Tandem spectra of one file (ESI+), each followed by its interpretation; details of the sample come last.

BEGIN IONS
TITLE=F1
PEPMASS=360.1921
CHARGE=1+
263.1391 100 C14H19N2O3+ (loss of C5H7NO)
217.1338 62 C13H17N2O+ (loss of C6H9NO3)
360.1921 54 precursor
245.1286 27 C14H17N2O2+ (loss of C5H9NO2)
116.0707 23 C5H10NO2+
120.0808 16 C8H10N+
126.0550 11 C6H8NO2+
98.0601 10 C5H8NO+
195.1129 6 C10H15N2O2+ (loss of C9H11NO2)
END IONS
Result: [M+H]+ of C19H25N3O4; a weak lead is Pro-Pro-Phe, O=C(O)C(Cc1ccccc1)NC(=O)C1CCCN1C(=O)C1CCCN1 or something close to it. Class: Polypeptides. Observed at 123 s.
Structure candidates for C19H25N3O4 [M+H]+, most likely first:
  Pro-Pro-Phe, O=C(O)C(Cc1ccccc1)NC(=O)C1CCCN1C(=O)C1CCCN1 (38%)
  Pro-Phe-Pro, O=C(NC(Cc1ccccc1)C(=O)N1CCCC1C(=O)O)C1CCCN1 (9%)
  other (53%)

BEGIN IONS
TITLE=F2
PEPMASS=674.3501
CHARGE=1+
244.1293 100 C10H18N3O4+
674.3502 33 precursor
147.0766 24 C5H11N2O3+
217.1337 19 C13H17N2O+
120.0809 18 C8H10N+
504.2451 16 C24H34N5O7+ (loss of C8H14N2O2)
233.1290 13 C13H17N2O2+
226.1187 12 C10H16N3O3+
527.2830 11 C23H39N6O8+ (loss of C9H9NO)
245.1282 9 C14H17N2O2+
430.2285 9 C18H32N5O7+
656.3375 8 C32H46N7O8+ (loss of H2O)
115.0868 8 C5H11N2O+
261.1233 7 C14H17N2O3+
227.1024 6 C10H15N2O4+
130.0498 5 C5H8NO3+
612.3450 5
657.3199 4
END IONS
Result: [M+H]+ of C32H47N7O9; a weak lead is CC(N)C(=O)NC(C(=O)N1CCCC1C(=O)NC(Cc1ccc(O)cc1)C(=O)N1CCCC1C(=O)NC(CCC(N)=O)C(=O)O)C(C)C or something close to it. Observed at 125 s.

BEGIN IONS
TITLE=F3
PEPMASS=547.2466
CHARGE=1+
233.1287 100 C13H17N2O2+
159.0919 87 C10H11N2+
262.1268 81
234.1318 78 C9H17N5NaO+
228.1344 74 C10H18N3O3+
261.1237 73 C14H17N2O3+
170.0599 54 C11H8NO+
183.1490 52 C10H19N2O+
84.0445 51 C4H6NO+
377.1896 45
86.0966 45 C5H12N+
229.1186 44
130.0655 42 C9H8N+
285.0865 40
301.1935 38
101.0711 38 C4H9N2O+
211.1444 35 C11H19N2O2+
184.1526 32 C6H19N5Na+
300.1927 31
116.0708 31 C5H10NO2+
215.1393 30 C10H19N2O3+
183.1127 30 C9H15N2O2+
END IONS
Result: Ion C23H36N6NaO8+, likely [M+Na]+ of C23H36N6O8; structure open. A better scan would help confirm this. Observed at 126 s.

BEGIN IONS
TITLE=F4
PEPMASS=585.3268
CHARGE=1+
169.1337 100 C9H17N2O+
328.2230 68 C16H30N3O4+
197.1285 59 C10H17N2O2+
212.1030 24 C9H14N3O3+
567.3142 18 C26H43N6O8+ (loss of H2O)
240.0980 17 C10H14N3O4+
84.0445 12 C4H6NO+
338.1344 11 C15H20N3O6+
230.1139 11 C9H16N3O4+
231.1701 10 C11H23N2O3+
258.1087 9 C10H16N3O5+
409.2073 9 C19H29N4O6+ (loss of C7H16N2O3)
195.0766 9 C9H11N2O3+
83.0605 8 C4H7N2+
167.0814 7 C8H11N2O2+
437.2040 6 C20H29N4O7+ (loss of C6H16N2O2)
213.0870 6 C9H13N2O4+
129.0658 6 C5H9N2O2+
241.0817 5 C10H13N2O5+
355.1616 4 C15H23N4O6+
436.2211 4
END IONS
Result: [M+H]+ of C26H44N6O9; a weak lead is CC(C)CC(NC(=O)C(NC(=O)C1CCCN1C(=O)C(CCC(=O)O)NC(=O)C(N)CCC(N)=O)C(C)C)C(=O)O or something close to it. Class: Carboxylic acids and derivatives. Observed at 131 s.
Structure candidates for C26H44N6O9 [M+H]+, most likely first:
  CC(C)CC(NC(=O)C(NC(=O)C1CCCN1C(=O)C(CCC(=O)O)NC(=O)C(N)CCC(N)=O)C(C)C)C(=O)O (34%)
  other (66%)

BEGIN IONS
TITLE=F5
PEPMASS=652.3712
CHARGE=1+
244.1292 100 C10H18N3O4+
147.0764 26 C5H11N2O3+
169.1336 24 C9H17N2O+
314.1706 16 C14H24N3O5+
213.1598 13 C11H21N2O2+
197.1285 11 C10H17N2O2+
185.1648 10 C10H21N2O+
440.2505 9 C20H34N5O6+
310.2122 9 C16H28N3O3+
217.1185 9 C9H17N2O4+
227.1027 7 C10H15N2O4+
86.0965 7 C5H12N+
130.0499 5 C5H8NO3+
208.1082 4 C10H14N3O2+
END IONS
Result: Ion C30H50N7O9+, likely [M+H]+ of C30H49N7O9; structure open. Observed at 131 s.

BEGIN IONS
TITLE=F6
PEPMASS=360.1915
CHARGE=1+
217.1337 100 C13H17N2O+ (loss of C6H9NO3)
245.1285 43 C14H17N2O2+ (loss of C5H9NO2)
229.1548 35 C11H21N2O3+ (loss of C8H5NO)
116.0706 33 C5H10NO2+
120.0808 21 C8H10N+
86.0965 16 C5H12N+
263.1389 14 C14H19N2O3+ (loss of C5H7NO)
104.0529 12
360.1939 10 precursor
201.1054 4
END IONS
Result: Likely Pro-Phe-Pro, O=C(NC(Cc1ccccc1)C(=O)N1CCCC1C(=O)O)C1CCCN1 or a close isomer (C19H25N3O4, [M+H]+). Class: Polypeptides. Observed at 133 s.
Structure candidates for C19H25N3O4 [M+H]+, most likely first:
  Pro-Phe-Pro, O=C(NC(Cc1ccccc1)C(=O)N1CCCC1C(=O)O)C1CCCN1 (75%)
  Phe-Pro-Pro, NC(Cc1ccccc1)C(=O)N1CCCC1C(=O)N1CCCC1C(=O)O (8%)
  other (17%)

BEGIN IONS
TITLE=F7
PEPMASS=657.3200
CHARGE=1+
657.3224 100 precursor
556.2744 22
595.3217 12 C29H44N6NaO6+ (loss of CH2O3)
459.2209 10
429.2603 10
430.2625 6 C17H37N5NaO6+
428.2599 5
118.0864 4 C5H12NO2+
86.0966 3 C5H12N+
613.2953 3
274.1530 3 C13H21N3NaO2+
639.3143 3 C30H44N6NaO8+ (loss of H2O)
362.1705 3
316.1625 1
183.1497 1 C10H19N2O+
98.0603 1 C5H8NO+
231.0745 1 C10H12N2NaO3+
484.2910 1
212.1478 1 C7H19N5NaO+
169.1337 1 C9H17N2O+
510.2679 1
126.0553 1 C6H8NO2+
END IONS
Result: Ion C30H46N6NaO9+, likely [M+Na]+ of C30H46N6O9; structure open. A better scan would help confirm this. Observed at 138 s.
Structure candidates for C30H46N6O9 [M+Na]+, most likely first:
  CC(C)CC(NC(=O)C1CCCN1C(=O)C1CCC(=O)N1)C(=O)N1CCCC1C(=O)N1CCCC1C(=O)NC(C(=O)O)C(C)O (in silico) (9%)
  CCC(C)C(NC(=O)C1CCCN1C(=O)C1CCC(=O)N1)C(=O)N1CCCC1C(=O)N1CCCC1C(=O)NC(C(=O)O)C(C)O (in silico) (5%)
  other (86%)

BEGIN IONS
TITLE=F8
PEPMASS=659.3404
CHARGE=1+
245.1125 100 C10H17N2O5+
217.1338 26 C13H17N2O+
489.2346 14 C24H33N4O7+ (loss of C8H14N2O2)
268.1655 5 C13H22N3O3+
120.0808 4 C8H10N+
END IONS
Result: Likely CC(NC(=O)C(N)C(C)C)C(=O)N1CCCC1C(=O)NC(Cc1ccccc1)C(=O)N1CCCC1C(=O)NC(CCC(=O)O)C(=O)O or a close isomer (C32H46N6O9, [M+H]+). Class: Carboxylic acids and derivatives. Observed at 141 s.
Structure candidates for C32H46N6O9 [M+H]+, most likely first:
  CC(NC(=O)C(N)C(C)C)C(=O)N1CCCC1C(=O)NC(Cc1ccccc1)C(=O)N1CCCC1C(=O)NC(CCC(=O)O)C(=O)O (79%)
  other (21%)

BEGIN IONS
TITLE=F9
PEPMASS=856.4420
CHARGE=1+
212.1030 100 C9H14N3O3+
183.1493 88 C10H19N2O+
330.2021 52 C15H28N3O5+
86.0966 52 C5H12N+
211.1442 51 C11H19N2O2+
541.2964 46
284.1230 27
184.1086 21 C8H14N3O2+
155.0816 18 C7H11N2O2+
422.2393 16
309.1546 15
513.2698 15
167.0819 14 C8H11N2O2+
643.3313 9
300.1177 6
195.0770 6 C9H11N2O3+
312.1924 6
125.0706 5 C6H9N2O+
233.1513 5 C11H17N6+
377.2172 5
264.1360 4
END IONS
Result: Tentative composition C37H62N9O14+. Observed at 142 s.

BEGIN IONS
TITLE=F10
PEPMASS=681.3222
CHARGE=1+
681.3222 100 precursor
552.2792 25 C27H39N5NaO6+ (loss of C5H7NO3)
409.2212 16
455.2268 12
308.1581 5
511.2166 2
663.3132 2 C32H44N6NaO8+ (loss of H2O)
382.1741 2
211.1059 2 C8H16N2NaO3+
437.2161 2
285.1215 2 C14H18N2NaO3+
453.2111 1
506.2749 1
END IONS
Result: [M+Na]+ of C32H46N6O9; a weak lead is CC(NC(=O)C(N)C(C)C)C(=O)N1CCCC1C(=O)NC(Cc1ccccc1)C(=O)N1CCCC1C(=O)NC(CCC(=O)O)C(=O)O or something close to it. Observed at 142 s.
Structure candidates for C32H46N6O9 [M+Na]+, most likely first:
  CC(NC(=O)C(N)C(C)C)C(=O)N1CCCC1C(=O)NC(Cc1ccccc1)C(=O)N1CCCC1C(=O)NC(CCC(=O)O)C(=O)O (35%)
  other (65%)

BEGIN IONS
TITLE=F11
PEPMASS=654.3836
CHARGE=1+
427.2553 100 C20H35N4O6+
183.1492 22 C10H19N2O+
86.0965 18 C5H12N+
211.1442 18 C11H19N2O2+
200.1394 15 C9H18N3O2+
330.2023 13
308.1967 10 C16H26N3O3+
126.0550 7 C6H8NO2+
195.1127 5 C10H15N2O2+
98.0601 5 C5H8NO+
312.1911 5 C15H26N3O4+
228.1344 5 C10H18N3O3+
END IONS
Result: [M+H]+ of C30H51N7O9; a weak lead is CCC(C)C(NC(=O)C(N)CC(N)=O)C(=O)N1CCCC1C(=O)N1CCCC1C(=O)NC(CC(C)C)C(=O)NC(C(=O)O)C(C)O or something close to it. Class: Polypeptides. Observed at 143 s.
Structure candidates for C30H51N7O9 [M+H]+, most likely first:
  CCC(C)C(NC(=O)C(N)CC(N)=O)C(=O)N1CCCC1C(=O)N1CCCC1C(=O)NC(CC(C)C)C(=O)NC(C(=O)O)C(C)O (51%)
  CC(C)CC(NC(=O)C1CCCN1C(=O)C1CCCN1C(=O)C(CC(C)C)NC(=O)C(N)CC(N)=O)C(=O)NC(C(=O)O)C(C)O (6%)
  CCC(C)C(NC(=O)C1CCCN1C(=O)C1CCCN1C(=O)C(NC(=O)C(N)CC(N)=O)C(C)CC)C(=O)NC(C(=O)O)C(C)O (in silico) (3%)
  other (40%)

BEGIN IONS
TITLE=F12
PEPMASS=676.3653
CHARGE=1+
676.3645 100 precursor
529.3123 22
575.3190 20
462.2329 15
614.3648 13 C29H49N7NaO6+ (loss of CH2O3)
302.1840 9
120.0811 7 C8H10N+
659.3358 6 C30H48N6NaO9+ (loss of NH3)
387.2392 3
218.1367 2
512.2822 2
226.1194 2
183.1481 2
217.1352 2
245.1286 2 C14H17N2O2+
511.2883 2
365.1817 2
597.3406 2 C29H46N6NaO6+ (loss of CH5NO3)
348.3303 2
606.1359 2
222.1207 2
212.1617 2
END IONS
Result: [M+Na]+ of C30H51N7O9; a weak lead is CCC(C)C(NC(=O)C(N)CC(N)=O)C(=O)N1CCCC1C(=O)N1CCCC1C(=O)NC(CC(C)C)C(=O)NC(C(=O)O)C(C)O or something close to it. Class: Polypeptides. Observed at 143 s.
Structure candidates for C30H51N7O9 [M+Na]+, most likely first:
  CCC(C)C(NC(=O)C(N)CC(N)=O)C(=O)N1CCCC1C(=O)N1CCCC1C(=O)NC(CC(C)C)C(=O)NC(C(=O)O)C(C)O (50%)
  CC(C)CC(NC(=O)C1CCCN1C(=O)C1CCCN1C(=O)C(CC(C)C)NC(=O)C(N)CC(N)=O)C(=O)NC(C(=O)O)C(C)O (7%)
  other (43%)

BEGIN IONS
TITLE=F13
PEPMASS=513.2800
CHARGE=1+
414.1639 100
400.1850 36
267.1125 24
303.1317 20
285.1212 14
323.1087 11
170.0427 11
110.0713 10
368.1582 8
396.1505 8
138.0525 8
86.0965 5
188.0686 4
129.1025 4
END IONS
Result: Low-mass fragments fit 110.0713 C5H8N3+. Ranked ion formulas (unconfirmed): C25H41N2O9+ (88% of fragment height). Observed at 145 s.

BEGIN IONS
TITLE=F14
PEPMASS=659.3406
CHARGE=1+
245.1124 100 C10H17N2O5+
217.1338 25 C13H17N2O+
489.2347 15 C24H33N4O7+ (loss of C8H14N2O2)
268.1656 6 C13H22N3O3+
659.3351 6 precursor
415.2323 4
END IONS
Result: Likely CC(NC(=O)C(N)C(C)C)C(=O)N1CCCC1C(=O)NC(Cc1ccccc1)C(=O)N1CCCC1C(=O)NC(CCC(=O)O)C(=O)O or a close isomer (C32H46N6O9, [M+H]+). Class: Carboxylic acids and derivatives. Observed at 147 s.
Structure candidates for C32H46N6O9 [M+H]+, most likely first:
  CC(NC(=O)C(N)C(C)C)C(=O)N1CCCC1C(=O)NC(Cc1ccccc1)C(=O)N1CCCC1C(=O)NC(CCC(=O)O)C(=O)O (79%)
  other (21%)

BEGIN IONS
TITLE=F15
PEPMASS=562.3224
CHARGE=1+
562.3214 100 precursor
415.2684 25
461.2732 22 C22H38N4NaO5+ (loss of C4H7NO2)
500.3212 16 C25H43N5NaO4+ (loss of CH2O3)
348.1900 13 C16H27N3NaO4+
279.1332 11
229.1549 8 C11H21N2O3+
86.0967 6 C5H12N+
518.2940 3 C24H41N5NaO6+ (loss of C2H4O)
544.3105 3 C26H43N5NaO6+ (loss of H2O)
251.1370 3 C11H20N2NaO3+
443.2606 2
239.1161 2 C13H16N2NaO+
171.1136 2
352.1970 1
449.2354 1 C20H34N4NaO6+ (loss of C6H11NO)
110.0716 1 C5H8N3+
302.1831 1
END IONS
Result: [M+Na]+ of C26H45N5O7; a weak lead is CCC(C)C(N)C(=O)N1CCCC1C(=O)N1CCCC1C(=O)NC(CC(C)C)C(=O)NC(C(=O)O)C(C)O or something close to it. Class: Polypeptides. Observed at 147 s.
Structure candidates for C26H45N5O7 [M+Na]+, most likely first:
  CCC(C)C(N)C(=O)N1CCCC1C(=O)N1CCCC1C(=O)NC(CC(C)C)C(=O)NC(C(=O)O)C(C)O (26%)
  CCC(C)C(N)C(=O)N1CCCC1C(=O)N1CCCC1C(=O)NC(C(=O)NC(C(=O)O)C(C)O)C(C)CC (in silico) (5%)
  CC(C)CC(N)C(=O)N1CCCC1C(=O)N1CCCC1C(=O)NC(CC(C)C)C(=O)NC(C(=O)O)C(C)O (in silico) (3%)
  CCC(C)C(NC(=O)C1CCCN1C(=O)C1CCCN1C(=O)C(N)CC(C)C)C(=O)NC(C(=O)O)C(C)O (in silico) (3%)
  other (63%)

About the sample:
Organisms in the study include: Pseudomonas, Bacillus
Mass spectrometer: Q Exactive
Time: 48 hours
Study: Pseud Bac timecourse
